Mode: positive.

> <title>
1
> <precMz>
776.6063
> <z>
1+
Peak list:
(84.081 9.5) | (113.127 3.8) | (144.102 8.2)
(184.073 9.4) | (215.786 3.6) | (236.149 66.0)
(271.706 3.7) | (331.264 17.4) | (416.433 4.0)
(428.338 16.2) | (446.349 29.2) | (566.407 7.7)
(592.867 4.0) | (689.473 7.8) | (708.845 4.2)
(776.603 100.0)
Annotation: By mass alone: 144.102 C7H14NO2+, 84.081 C5H10N+. No formula scored well. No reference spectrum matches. tR 9.4 min.

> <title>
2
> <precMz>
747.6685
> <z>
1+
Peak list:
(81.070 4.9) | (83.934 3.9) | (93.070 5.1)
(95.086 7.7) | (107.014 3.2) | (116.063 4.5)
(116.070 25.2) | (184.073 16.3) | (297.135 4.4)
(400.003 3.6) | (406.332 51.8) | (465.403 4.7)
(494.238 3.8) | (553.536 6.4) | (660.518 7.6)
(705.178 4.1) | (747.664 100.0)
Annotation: By mass alone: 116.070 C5H10NO2+, 95.086 C7H11+, 93.070 C7H9+, 81.070 C6H9+. No formula scored well. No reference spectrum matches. tR 9.4 min.

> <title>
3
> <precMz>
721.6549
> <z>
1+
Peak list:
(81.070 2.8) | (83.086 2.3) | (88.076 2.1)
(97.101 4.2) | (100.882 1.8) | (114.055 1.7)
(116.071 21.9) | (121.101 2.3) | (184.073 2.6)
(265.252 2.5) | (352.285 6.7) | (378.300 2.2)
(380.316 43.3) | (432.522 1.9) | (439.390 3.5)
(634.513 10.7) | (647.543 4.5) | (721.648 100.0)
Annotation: By mass alone: 121.101 C9H13+, 116.071 C5H10NO2+, 97.101 C7H13+, 83.086 C6H11+, 81.070 C6H9+. No formula scored well. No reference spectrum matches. tR 9.4 min.

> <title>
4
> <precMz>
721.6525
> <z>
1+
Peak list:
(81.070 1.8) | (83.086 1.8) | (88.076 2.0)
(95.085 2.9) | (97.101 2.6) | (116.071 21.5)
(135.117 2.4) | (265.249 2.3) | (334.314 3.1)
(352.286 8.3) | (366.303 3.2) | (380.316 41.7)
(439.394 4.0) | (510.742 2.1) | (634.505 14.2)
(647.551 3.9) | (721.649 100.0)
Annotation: By mass alone: 135.117 C10H15+, 116.071 C5H10NO2+, 97.101 C7H13+, 95.085 C7H11+. No formula scored well. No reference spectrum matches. tR 9.4 min.

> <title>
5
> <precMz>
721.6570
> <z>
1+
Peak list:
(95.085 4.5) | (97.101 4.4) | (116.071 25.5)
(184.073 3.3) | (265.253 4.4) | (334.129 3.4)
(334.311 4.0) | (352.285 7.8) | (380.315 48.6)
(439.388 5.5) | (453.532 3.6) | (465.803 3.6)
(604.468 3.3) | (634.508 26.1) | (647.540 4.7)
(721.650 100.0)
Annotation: By mass alone: 116.071 C5H10NO2+, 97.101 C7H13+, 95.085 C7H11+. No formula scored well. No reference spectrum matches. tR 9.5 min.

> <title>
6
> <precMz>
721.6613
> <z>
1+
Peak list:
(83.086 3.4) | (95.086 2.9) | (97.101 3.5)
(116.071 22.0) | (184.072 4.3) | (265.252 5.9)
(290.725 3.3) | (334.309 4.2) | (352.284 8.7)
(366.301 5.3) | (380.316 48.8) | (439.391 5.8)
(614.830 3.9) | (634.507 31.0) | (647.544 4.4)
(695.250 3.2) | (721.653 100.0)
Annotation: By mass alone: 116.071 C5H10NO2+, 97.101 C7H13+, 95.086 C7H11+, 83.086 C6H11+. No formula scored well. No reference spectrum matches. tR 9.5 min.

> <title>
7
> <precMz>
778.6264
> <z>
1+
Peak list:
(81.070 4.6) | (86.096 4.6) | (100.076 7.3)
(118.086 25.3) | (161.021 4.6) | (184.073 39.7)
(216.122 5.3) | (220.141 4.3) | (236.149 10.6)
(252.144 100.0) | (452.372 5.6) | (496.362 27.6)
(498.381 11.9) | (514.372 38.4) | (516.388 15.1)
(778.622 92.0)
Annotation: By mass alone: 118.086 C5H12NO2+, 100.076 C5H10NO+. No formula scored well. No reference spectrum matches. tR 9.7 min.

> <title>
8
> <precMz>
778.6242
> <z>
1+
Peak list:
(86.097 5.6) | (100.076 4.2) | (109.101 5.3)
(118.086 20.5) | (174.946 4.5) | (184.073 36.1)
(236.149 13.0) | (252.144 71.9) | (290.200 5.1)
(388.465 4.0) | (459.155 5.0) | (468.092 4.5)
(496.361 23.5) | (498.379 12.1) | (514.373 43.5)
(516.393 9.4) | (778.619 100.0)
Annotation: By mass alone: 118.086 C5H12NO2+, 109.101 C8H13+, 100.076 C5H10NO+, 86.097 C5H12N+. No formula scored well. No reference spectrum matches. tR 9.7 min.

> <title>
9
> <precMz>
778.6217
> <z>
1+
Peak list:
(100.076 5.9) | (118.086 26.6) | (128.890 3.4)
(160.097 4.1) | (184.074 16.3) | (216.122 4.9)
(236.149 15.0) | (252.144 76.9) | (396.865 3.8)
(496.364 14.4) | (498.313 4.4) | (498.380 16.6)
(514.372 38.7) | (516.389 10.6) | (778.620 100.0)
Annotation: By mass alone: 160.097 C7H14NO3+, 118.086 C5H12NO2+. No formula scored well. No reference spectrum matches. tR 9.8 min.

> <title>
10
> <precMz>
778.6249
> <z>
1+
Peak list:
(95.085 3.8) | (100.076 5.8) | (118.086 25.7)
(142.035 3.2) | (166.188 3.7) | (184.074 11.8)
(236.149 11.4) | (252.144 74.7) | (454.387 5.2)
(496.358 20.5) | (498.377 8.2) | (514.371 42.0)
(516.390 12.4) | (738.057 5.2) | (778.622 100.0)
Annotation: By mass alone: 118.086 C5H12NO2+, 95.085 C7H11+. No formula scored well. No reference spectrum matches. tR 9.8 min.

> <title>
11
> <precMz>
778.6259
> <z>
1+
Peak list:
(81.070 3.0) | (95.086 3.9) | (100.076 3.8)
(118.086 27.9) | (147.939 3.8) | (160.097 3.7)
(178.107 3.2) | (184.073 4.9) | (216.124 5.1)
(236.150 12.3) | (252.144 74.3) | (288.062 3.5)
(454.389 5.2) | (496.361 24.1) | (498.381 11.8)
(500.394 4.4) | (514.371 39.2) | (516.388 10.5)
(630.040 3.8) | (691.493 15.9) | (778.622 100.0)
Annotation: By mass alone: 118.086 C5H12NO2+, 95.086 C7H11+. No formula scored well. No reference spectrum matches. tR 9.9 min.

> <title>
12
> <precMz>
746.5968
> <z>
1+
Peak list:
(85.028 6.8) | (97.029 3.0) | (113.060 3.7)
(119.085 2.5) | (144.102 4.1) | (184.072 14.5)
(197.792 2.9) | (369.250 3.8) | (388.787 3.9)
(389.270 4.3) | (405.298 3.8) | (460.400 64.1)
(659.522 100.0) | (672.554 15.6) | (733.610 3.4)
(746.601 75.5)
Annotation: By mass alone: 85.028 C4H5O2+. Formula candidates: C45H80NO7+ (score 0.17, explains 85%). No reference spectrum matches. tR 9.9 min.

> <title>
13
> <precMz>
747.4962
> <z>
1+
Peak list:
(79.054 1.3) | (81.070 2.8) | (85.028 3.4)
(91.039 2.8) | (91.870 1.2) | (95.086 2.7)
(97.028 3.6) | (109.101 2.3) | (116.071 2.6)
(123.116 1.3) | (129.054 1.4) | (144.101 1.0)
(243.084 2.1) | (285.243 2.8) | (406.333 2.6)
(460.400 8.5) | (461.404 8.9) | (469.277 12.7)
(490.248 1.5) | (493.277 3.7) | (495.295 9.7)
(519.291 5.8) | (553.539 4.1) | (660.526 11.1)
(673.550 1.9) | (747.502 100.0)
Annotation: By mass alone: 123.116 C9H15+, 116.071 C5H10NO2+, 109.101 C8H13+, 97.028 C5H5O2+, 95.086 C7H11+, 91.039 C3H7O3+, 85.028 C4H5O2+, 81.070 C6H9+, 79.054 C6H7+. No formula scored well. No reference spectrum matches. tR 10.0 min.

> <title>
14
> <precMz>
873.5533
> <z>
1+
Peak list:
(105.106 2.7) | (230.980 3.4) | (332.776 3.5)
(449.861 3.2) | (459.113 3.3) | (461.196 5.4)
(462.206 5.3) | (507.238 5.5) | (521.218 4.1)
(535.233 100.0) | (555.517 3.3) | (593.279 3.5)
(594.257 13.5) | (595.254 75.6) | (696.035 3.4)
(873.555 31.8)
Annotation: Likely formula C54H72N4O6 ([M+H]+, ion C54H73N4O6+). Likely class: Tetrapyrroles and derivatives. tR 10.1 min.
Peak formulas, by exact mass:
462.206: C31H28NO3+
507.238: C31H31N4O3+
521.218: C31H29N4O4+
535.233: C32H31N4O4+
594.257: C35H36N3O6+
595.254: C34H35N4O6+
873.555: C54H73N4O6+ (precursor)
Structure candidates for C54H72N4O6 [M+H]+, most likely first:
0.30 CCC1=C(C)c2cc3[nH]c(cc4nc(c5c6[nH]c(cc1n2)c(C)c6C(=O)C5C(=O)OC)C(CCC(=O)OCC=C(C)CCCC(C)CCCC(C)CCCC(C)C)C4C)c(C)c3C=O
0.05 C=CC1=C(C)C2=NC1=CC1=NC(=CC3=C(C)C4=C(O)C(O)(C(=O)OC)C(=C5NC(=C2)CC5CCC(=O)OCC=C(C)CCCC(C)CCCC(C)CCCC(C)C)C4=N3)C(CC)=C1C
0.65 not listed

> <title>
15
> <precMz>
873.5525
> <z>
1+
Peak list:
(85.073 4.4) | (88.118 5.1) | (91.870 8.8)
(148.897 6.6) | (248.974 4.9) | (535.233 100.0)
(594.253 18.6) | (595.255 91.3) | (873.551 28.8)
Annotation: Likely formula C54H72N4O6 ([M+H]+, ion C54H73N4O6+). Likely class: Tetrapyrroles and derivatives. tR 10.3 min.
Peak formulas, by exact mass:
535.233: C32H31N4O4+
595.255: C34H35N4O6+
873.551: C54H73N4O6+ (precursor)
Structure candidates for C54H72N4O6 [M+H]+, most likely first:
0.30 CCC1=C(C)c2cc3[nH]c(cc4nc(c5c6[nH]c(cc1n2)c(C)c6C(=O)C5C(=O)OC)C(CCC(=O)OCC=C(C)CCCC(C)CCCC(C)CCCC(C)C)C4C)c(C)c3C=O
0.05 C=CC1=C(C)C2=NC1=CC1=NC(=CC3=C(C)C4=C(O)C(O)(C(=O)OC)C(=C5NC(=C2)CC5CCC(=O)OCC=C(C)CCCC(C)CCCC(C)CCCC(C)C)C4=N3)C(CC)=C1C
0.65 not listed

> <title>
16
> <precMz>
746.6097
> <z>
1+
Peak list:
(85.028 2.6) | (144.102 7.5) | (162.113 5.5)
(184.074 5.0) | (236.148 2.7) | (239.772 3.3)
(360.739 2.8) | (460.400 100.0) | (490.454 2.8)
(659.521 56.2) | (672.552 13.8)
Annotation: By mass alone: 162.113 C7H16NO3+, 144.102 C7H14NO2+. No formula scored well. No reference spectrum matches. tR 10.3 min.

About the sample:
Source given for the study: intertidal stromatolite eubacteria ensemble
Acquired on: Q Exactive
Preparation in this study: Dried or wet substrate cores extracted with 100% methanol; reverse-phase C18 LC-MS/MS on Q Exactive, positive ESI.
Time: day 1
Material: stromatolite substrate core
Setting: Middle of pool
Extract: methanol (100%)
Method: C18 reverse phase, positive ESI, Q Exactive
Core depth: bottom
Study: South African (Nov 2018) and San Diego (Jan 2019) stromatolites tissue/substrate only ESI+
